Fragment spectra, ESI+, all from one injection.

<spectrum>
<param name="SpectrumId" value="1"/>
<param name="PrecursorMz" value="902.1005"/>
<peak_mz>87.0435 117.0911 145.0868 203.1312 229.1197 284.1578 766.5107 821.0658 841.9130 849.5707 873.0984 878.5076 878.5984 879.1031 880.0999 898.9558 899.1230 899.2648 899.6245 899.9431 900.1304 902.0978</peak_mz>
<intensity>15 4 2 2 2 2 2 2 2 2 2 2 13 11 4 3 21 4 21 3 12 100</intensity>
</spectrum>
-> Low-mass fragments fit 117.0911 C6H13O2+, 87.0435 C4H7O2+. It comes off at 568 s.

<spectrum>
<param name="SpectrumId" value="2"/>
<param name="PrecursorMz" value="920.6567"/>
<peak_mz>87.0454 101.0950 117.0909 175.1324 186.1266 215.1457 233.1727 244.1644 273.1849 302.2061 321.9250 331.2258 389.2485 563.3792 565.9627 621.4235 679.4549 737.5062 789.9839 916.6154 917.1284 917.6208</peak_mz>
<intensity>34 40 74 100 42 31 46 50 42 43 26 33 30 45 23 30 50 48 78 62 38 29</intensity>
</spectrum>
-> No confident match or formula. It comes off at 569 s.

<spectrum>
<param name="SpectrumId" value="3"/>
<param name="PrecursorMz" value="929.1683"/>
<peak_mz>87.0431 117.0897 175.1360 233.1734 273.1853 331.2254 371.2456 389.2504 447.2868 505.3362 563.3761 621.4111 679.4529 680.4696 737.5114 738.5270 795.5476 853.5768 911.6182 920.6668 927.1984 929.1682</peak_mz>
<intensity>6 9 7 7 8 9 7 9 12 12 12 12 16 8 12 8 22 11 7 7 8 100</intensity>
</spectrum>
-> Low-mass fragments fit 87.0431 C4H7O2+. It comes off at 571 s.

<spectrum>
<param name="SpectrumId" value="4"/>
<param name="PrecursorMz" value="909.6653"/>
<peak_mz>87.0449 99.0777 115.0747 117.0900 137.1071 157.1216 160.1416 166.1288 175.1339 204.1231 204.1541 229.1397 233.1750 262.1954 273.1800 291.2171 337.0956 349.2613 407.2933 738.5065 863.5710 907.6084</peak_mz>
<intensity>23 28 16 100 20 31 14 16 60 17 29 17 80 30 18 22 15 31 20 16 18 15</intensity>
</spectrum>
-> Low-mass fragments fit 137.1071 C8H13N2+. It comes off at 573 s.

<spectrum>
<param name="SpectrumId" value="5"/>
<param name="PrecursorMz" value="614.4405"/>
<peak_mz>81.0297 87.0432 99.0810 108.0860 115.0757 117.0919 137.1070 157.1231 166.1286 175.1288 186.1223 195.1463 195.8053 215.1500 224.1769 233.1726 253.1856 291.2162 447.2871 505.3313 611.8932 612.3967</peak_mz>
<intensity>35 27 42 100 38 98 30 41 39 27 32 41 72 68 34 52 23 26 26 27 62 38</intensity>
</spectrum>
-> Low-mass fragments fit 137.1070 C8H13N2+, 115.0757 C6H11O2+, 99.0810 C6H11O+, 87.0432 C4H7O2+. It comes off at 573 s.

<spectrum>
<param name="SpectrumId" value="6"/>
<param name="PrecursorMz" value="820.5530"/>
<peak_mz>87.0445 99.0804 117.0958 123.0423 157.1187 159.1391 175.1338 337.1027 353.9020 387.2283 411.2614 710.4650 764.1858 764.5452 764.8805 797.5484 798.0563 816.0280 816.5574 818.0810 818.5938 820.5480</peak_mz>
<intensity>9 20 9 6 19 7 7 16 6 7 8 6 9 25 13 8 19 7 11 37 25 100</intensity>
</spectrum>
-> Low-mass fragments fit 99.0804 C6H11O+, 87.0445 C4H7O2+. It comes off at 574 s.

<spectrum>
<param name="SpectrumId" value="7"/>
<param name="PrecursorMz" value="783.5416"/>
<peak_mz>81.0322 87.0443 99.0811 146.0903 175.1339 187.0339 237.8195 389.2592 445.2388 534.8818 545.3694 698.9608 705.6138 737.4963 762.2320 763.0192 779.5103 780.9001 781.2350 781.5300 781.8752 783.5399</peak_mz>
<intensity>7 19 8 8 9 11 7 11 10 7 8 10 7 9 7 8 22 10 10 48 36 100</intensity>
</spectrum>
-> Neutral losses: C2H6O to 737.4963. Low-mass fragments fit 99.0811 C6H11O+, 87.0443 C4H7O2+. It comes off at 575 s.

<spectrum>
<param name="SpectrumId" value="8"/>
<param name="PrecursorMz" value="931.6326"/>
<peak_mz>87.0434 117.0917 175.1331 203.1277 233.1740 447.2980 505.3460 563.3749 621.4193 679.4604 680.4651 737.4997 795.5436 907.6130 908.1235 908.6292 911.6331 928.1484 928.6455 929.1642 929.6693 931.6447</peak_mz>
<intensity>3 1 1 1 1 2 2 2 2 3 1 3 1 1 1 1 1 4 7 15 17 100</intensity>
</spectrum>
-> Low-mass fragments fit 117.0917 C6H13O2+, 87.0434 C4H7O2+. It comes off at 576 s.

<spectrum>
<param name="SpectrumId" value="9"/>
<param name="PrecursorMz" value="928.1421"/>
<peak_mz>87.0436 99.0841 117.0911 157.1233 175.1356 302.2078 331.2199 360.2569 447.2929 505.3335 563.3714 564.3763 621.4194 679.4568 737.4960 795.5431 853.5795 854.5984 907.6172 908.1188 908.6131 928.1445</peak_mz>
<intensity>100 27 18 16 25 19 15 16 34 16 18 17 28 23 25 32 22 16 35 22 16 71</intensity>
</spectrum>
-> Low-mass fragments fit 117.0911 C6H13O2+, 87.0436 C4H7O2+. It comes off at 576 s.

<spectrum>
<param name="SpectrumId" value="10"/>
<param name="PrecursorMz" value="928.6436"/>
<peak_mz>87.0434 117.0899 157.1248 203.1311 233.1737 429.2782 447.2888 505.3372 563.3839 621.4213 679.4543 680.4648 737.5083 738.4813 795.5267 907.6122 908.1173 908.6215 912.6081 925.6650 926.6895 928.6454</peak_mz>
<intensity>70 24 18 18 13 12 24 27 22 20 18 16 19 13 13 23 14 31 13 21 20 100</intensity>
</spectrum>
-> Low-mass fragments fit 87.0434 C4H7O2+. It comes off at 577 s.

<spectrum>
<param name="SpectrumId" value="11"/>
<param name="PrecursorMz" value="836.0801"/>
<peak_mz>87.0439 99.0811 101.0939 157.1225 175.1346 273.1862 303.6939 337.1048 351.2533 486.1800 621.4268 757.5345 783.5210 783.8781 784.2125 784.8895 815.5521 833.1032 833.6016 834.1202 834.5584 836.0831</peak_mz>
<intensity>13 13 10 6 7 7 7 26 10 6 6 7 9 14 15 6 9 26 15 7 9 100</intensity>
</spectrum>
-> Low-mass fragments fit 157.1225 C9H17O2+, 99.0811 C6H11O+, 87.0439 C4H7O2+. It comes off at 577 s.

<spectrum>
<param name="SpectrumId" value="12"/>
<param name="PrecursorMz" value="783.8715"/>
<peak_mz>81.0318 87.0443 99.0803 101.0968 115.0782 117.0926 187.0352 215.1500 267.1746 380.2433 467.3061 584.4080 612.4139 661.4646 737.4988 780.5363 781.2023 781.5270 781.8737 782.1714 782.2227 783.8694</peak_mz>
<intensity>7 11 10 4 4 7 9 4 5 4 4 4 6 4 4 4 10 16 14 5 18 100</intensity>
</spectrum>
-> Low-mass fragments fit 101.0968 C6H13O+, 87.0443 C4H7O2+. It comes off at 578 s.

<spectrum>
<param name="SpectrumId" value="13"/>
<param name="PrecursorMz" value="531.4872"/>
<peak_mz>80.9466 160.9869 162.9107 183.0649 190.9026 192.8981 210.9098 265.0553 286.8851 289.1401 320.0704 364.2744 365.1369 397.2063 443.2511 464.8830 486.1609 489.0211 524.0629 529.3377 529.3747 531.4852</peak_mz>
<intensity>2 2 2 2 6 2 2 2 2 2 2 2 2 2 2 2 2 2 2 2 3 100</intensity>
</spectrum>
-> The ion is C32H64N2NaO2+. This ion alone may not settle the call. It comes off at 581 s.

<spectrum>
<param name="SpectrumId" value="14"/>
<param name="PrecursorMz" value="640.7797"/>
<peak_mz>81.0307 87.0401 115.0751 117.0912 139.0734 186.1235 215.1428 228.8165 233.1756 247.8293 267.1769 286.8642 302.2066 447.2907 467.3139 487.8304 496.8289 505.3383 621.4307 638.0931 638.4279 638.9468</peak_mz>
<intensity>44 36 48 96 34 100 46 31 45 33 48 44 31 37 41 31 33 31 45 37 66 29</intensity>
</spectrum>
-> Low-mass fragments fit 117.0912 C6H13O2+. It comes off at 581 s.

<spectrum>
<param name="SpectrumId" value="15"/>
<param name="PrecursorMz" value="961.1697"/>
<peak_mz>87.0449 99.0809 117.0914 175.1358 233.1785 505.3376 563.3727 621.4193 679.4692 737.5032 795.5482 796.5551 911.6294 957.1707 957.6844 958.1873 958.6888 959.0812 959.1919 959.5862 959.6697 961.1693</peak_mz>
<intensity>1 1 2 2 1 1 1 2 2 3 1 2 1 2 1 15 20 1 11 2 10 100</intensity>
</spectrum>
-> Low-mass fragments fit 117.0914 C6H13O2+, 99.0809 C6H11O+. It comes off at 583 s.

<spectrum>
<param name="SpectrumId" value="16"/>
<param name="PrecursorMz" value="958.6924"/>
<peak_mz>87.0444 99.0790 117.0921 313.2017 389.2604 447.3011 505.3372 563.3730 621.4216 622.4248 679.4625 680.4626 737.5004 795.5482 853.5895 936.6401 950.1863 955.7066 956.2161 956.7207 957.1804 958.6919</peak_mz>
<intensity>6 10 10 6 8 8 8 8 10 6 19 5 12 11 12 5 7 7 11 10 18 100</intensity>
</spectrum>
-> Low-mass fragments fit 87.0444 C4H7O2+. It comes off at 585 s.

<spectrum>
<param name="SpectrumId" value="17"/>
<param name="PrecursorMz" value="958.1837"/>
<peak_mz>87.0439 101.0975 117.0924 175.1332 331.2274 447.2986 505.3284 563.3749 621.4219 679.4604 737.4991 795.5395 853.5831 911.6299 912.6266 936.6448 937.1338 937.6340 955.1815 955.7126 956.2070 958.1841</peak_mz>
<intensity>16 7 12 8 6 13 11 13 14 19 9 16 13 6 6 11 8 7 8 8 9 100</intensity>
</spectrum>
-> Low-mass fragments fit 87.0439 C4H7O2+. It comes off at 588 s.

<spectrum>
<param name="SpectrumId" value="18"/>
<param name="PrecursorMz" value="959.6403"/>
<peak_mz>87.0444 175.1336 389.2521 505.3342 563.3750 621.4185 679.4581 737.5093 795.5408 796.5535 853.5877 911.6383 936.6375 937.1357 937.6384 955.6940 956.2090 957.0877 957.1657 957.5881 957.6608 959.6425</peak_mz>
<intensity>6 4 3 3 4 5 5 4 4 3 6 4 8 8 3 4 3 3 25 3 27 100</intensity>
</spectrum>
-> Neutral losses: CH4S to 911.6383. Low-mass fragments fit 87.0444 C4H7O2+. It comes off at 588 s.

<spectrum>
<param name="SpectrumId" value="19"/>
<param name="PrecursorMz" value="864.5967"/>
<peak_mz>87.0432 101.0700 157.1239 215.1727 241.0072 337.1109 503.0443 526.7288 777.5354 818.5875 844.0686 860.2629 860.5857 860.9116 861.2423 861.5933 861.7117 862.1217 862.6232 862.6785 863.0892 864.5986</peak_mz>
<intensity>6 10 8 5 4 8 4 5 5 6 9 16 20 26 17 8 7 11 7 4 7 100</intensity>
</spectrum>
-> Neutral losses: CH2O2 to 818.5875. Low-mass fragments fit 101.0700 C4H9N2O+, 87.0432 C4H7O2+. It comes off at 589 s.

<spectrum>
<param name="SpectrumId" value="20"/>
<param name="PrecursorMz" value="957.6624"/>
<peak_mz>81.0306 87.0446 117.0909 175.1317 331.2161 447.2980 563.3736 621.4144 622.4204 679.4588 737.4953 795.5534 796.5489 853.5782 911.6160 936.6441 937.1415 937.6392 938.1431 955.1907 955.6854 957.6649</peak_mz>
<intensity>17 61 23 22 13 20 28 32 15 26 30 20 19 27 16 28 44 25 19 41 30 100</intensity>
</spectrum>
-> Neutral losses: C2H6O to 911.6160. Low-mass fragments fit 87.0446 C4H7O2+. It comes off at 589 s.

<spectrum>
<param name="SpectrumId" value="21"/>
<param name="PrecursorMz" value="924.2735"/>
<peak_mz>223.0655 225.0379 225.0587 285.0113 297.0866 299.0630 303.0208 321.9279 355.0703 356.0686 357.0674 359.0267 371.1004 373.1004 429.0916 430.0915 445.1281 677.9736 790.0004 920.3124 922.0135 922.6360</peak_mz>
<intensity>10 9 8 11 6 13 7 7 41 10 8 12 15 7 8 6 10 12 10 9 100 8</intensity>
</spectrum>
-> Likely siloxane background ion. This scan alone may not settle the call. It comes off at 592 s.

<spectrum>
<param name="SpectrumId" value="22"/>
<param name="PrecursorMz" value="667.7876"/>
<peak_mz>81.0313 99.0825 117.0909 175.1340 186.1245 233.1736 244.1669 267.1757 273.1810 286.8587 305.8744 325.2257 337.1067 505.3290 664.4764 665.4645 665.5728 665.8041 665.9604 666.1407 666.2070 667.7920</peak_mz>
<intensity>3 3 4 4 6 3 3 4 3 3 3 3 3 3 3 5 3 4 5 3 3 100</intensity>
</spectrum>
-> Likely inorganic or metal-containing ion. This scan alone may not settle the call. It comes off at 593 s.

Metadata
Sample origin: Homo sapiens
MS platform: maXis
Preparation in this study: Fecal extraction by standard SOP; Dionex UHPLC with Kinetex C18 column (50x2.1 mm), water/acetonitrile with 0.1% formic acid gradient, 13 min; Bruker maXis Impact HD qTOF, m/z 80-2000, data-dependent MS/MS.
Material: feces
Data set: Danone fermentation study
